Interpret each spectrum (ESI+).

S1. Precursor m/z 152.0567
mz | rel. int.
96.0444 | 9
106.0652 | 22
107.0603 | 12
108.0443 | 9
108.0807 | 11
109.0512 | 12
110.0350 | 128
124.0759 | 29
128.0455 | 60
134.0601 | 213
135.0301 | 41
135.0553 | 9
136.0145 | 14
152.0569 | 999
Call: The ion is C5H6N5O+. Eluted at 19 s.

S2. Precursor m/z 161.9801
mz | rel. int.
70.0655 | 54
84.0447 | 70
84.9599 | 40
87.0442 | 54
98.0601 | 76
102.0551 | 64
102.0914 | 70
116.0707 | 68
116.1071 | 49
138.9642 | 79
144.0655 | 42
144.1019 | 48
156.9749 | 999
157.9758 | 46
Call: Not annotated. Eluted at 19 s.

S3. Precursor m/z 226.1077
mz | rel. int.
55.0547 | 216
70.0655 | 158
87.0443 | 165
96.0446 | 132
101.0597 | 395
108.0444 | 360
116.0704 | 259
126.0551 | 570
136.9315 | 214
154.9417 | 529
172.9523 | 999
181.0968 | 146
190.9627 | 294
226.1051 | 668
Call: Fragments with one fitting formula: 126.0551 C6H8NO2+, 116.0704 C5H10NO2+, 108.0444 C6H6NO+, 101.0597 C5H9O2+, 96.0446 C5H6NO+, 87.0443 C4H7O2+, 70.0655 C4H8N+, 55.0547 C4H7+. Commonly read as 70.0655 (proline immonium), though other structures fit. Eluted at 20 s.

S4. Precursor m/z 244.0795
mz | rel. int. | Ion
70.0654 | 419 | C4H8N+
84.0446 | 120 | C4H6NO+
84.0810 | 258 | C5H10N+
87.0441 | 131 | C4H7O2+
100.0756 | 117 | C5H10NO+
101.0602 | 128 | C5H9O2+
116.0707 | 147 | C5H10NO2+
128.0708 | 264 | C6H10NO2+
146.0926 | 151 | 
154.9420 | 164 | 
172.9520 | 301 | 
198.1124 | 143 | 
226.0694 | 234 | C8H13NNaO5+ (H2O lost)
244.0795 | 999 | precursor
Call: Tentative composition C8H15NNaO6+. Eluted at 20 s.

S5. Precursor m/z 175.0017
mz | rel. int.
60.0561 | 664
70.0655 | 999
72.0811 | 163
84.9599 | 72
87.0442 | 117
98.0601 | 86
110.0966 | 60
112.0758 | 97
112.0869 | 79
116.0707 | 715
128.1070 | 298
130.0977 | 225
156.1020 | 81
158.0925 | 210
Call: Unknown. Eluted at 21 s.

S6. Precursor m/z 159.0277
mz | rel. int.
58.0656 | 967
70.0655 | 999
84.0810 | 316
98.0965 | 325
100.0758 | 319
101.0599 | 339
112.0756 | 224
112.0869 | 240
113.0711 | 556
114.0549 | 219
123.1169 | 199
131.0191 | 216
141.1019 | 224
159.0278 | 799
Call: The ion is C5H4N4NaO+. This ion alone may not settle the call. Eluted at 22 s.

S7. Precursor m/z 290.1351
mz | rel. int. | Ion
70.0654 | 106 | C4H8N+
72.0812 | 52 | C4H10N+
86.0967 | 132 | C5H12N+
87.0444 | 83 | C4H7O2+
144.0658 | 62 | C6H10NO3+
146.0923 | 156 | C5H12N3O2+
159.0279 | 999 | C4H5N3O4+•
174.0387 | 251 | 
175.0018 | 409 | 
200.1033 | 44 | C8H14N3O3+ (C3H6O3 lost)
230.1151 | 50 | 
272.1251 | 55 | C11H18N3O5+ (H2O lost)
272.1500 | 58 | 
290.1340 | 827 | precursor
Call: Tentative composition C11H20N3O6+. This spectrum alone may not be enough to confirm it. Eluted at 22 s.

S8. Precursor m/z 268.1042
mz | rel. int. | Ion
101.0600 | 35 | 
136.0619 | 999 | C5H6N5+ protonated adenine
137.0461 | 45 | C5H5N4O+
150.0551 | 356 | C8H8NO2+
151.0584 | 57 | 
152.0570 | 55 | 
268.1020 | 108 | precursor
Call: [M+H]+ of C10H13N5O4, probably Adenosine, Nc1ncnc2c1ncn2C1OC(CO)C(O)C1O. Class: Purine nucleosides. Eluted at 23 s.
Chance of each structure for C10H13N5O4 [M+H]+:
Adenosine, Nc1ncnc2c1ncn2C1OC(CO)C(O)C1O, p=0.75
something else, p=0.25

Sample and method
Sample origin: Ceratotherium simum simum (southern white rhinoceros)
Mass spectrometer: Q Exactive
Latitude and longitude as deposited: 32.88 N, 117.23 W
Health: healthy
Extract: methanol-water (1:1)
Material: feces
Setting: zoo
Method: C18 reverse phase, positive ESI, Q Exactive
Sex: female
Project: SD Zoo - Rhino fecal samples 2019
